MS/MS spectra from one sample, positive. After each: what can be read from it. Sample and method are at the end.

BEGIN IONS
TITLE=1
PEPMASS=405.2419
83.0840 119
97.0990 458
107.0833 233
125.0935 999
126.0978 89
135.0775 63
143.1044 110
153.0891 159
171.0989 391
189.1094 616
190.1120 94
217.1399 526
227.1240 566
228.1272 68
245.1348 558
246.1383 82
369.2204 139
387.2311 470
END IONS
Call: Mass differences fit H2O to 387.2311, 2 H2O to 369.2204. tR 282 s.

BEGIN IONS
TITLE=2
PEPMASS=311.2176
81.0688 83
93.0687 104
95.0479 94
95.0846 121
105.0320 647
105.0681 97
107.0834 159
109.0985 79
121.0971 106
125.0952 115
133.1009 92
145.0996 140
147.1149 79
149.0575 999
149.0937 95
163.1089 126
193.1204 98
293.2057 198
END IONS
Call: Mass differences fit H2O to 293.2057. Fragments with one fitting formula: 121.0971 C4H13N2O2+. tR 296 s.

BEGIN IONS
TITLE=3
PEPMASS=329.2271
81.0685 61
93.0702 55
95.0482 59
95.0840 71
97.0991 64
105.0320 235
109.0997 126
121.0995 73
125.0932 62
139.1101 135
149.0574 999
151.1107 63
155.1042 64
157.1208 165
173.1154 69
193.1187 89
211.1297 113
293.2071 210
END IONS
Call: Mass differences fit 2 H2O to 293.2071. Fragments with one fitting formula: 93.0702 C7H9+. tR 297 s.

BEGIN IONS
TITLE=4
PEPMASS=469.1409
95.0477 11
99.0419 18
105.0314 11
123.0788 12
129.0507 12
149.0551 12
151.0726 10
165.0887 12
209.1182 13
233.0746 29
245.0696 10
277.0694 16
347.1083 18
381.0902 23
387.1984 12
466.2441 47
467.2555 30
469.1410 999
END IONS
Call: No confident match or formula. tR 309 s.

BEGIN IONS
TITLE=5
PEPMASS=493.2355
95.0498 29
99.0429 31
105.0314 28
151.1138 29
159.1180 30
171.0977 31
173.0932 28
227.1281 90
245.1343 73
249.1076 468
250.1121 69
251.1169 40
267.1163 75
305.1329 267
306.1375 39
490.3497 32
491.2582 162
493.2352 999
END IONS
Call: Fragments with one fitting formula: 159.1180 C12H15+, 151.1138 C10H15O+. tR 314 s.

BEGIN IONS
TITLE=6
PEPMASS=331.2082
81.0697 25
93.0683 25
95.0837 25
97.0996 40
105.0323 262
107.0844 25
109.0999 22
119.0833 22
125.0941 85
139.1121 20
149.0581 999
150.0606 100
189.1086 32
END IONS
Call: Ion formula probably C16H31N2O3S+. The call may need more than this one scan. Much of the strong signal is not assigned to this ion. tR 317 s.

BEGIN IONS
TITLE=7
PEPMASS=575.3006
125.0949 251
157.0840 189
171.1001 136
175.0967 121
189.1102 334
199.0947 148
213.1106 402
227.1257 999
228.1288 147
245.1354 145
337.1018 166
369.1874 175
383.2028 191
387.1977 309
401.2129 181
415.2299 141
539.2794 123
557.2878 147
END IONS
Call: Mass differences fit H2O to 557.2878, 2 H2O to 539.2794. tR 327 s.

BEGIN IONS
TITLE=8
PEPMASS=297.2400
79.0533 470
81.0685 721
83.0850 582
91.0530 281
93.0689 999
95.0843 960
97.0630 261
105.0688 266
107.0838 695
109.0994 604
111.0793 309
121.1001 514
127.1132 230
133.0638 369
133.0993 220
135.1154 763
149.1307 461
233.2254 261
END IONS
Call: Fragments with one fitting formula: 83.0850 C6H11+. tR 331 s.

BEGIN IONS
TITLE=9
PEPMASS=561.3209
83.0867 217 C6H11+
97.1008 314 C7H13+
125.0946 999 C6H14NaO+
157.0846 410 C6H14NaO3+
171.1011 667
175.0955 371
189.1104 924
213.1120 395
227.1248 866 C10H20NaO4+
245.1358 501 C10H22NaO5+
337.1022 332
355.2088 529 C17H32NaO6+
373.2184 312
387.2350 227 C27H31O2+
525.2990 248
543.3141 298 C33H44NaO5+ (H2O lost)
559.2878 451
559.3210 451
END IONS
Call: Ion formula probably C33H46NaO6+. This ion alone may not settle the call. tR 334 s.

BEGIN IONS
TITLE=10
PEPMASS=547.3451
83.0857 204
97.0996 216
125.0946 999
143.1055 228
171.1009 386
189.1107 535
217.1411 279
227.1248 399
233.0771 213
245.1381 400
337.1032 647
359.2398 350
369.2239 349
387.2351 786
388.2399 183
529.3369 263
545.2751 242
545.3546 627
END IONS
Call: Fragments with one fitting formula: 83.0857 C6H11+. tR 337 s.

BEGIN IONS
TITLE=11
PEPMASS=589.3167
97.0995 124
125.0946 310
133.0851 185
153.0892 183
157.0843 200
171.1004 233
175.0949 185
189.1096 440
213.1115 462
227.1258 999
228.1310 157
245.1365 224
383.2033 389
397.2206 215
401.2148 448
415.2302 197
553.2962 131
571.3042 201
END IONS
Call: Mass differences fit H2O to 571.3042, 2 H2O to 553.2962. tR 340 s.

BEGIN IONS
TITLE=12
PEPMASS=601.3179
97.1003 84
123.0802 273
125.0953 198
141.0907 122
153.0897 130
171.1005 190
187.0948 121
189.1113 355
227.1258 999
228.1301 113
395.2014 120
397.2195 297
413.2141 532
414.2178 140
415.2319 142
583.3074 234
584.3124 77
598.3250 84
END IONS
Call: Formula candidates: C35H46NaO7+, score 0.28. Mass differences fit H2O to 583.3074. Fragments with one fitting formula: 97.1003 C7H13+. tR 342 s.

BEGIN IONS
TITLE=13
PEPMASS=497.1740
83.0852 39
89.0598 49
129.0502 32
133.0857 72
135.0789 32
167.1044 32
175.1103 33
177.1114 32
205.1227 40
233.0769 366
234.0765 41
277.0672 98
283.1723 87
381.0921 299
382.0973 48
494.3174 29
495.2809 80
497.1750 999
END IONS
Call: Fragments with one fitting formula: 89.0598 C4H9O2+, 83.0852 C6H11+. tR 342 s.

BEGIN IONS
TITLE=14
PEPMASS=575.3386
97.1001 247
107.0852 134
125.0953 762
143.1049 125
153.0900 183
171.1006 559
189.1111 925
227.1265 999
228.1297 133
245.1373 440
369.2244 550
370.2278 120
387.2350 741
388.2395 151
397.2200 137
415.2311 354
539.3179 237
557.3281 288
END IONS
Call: Mass differences fit H2O to 557.3281, 2 H2O to 539.3179. tR 343 s.

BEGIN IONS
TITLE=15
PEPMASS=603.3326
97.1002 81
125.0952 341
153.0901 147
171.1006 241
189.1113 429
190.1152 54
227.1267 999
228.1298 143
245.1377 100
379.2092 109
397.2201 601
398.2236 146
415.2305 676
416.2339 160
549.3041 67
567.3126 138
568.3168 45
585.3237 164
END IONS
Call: Formula candidates: C35H48NaO7+, score 0.42. Mass differences fit H2O to 585.3237, 2 H2O to 567.3126. tR 349 s.

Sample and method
Species: Homo sapiens
Mass spectrometer: maXis
Study design: Untargeted metabolomics of late preterm infants sampled at three body sites: skin, oral cavity and stool. The design compares the metabolite profiles of the body sites, with solvent and swab blanks and standard mixes as controls.
Preparation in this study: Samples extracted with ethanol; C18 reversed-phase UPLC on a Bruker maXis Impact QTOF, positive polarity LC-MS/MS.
Method: C18 RP-UPLC maXis Impact positive mode
Clinical group: healthy late preterm infant
Material: oral cavity swab
Tags: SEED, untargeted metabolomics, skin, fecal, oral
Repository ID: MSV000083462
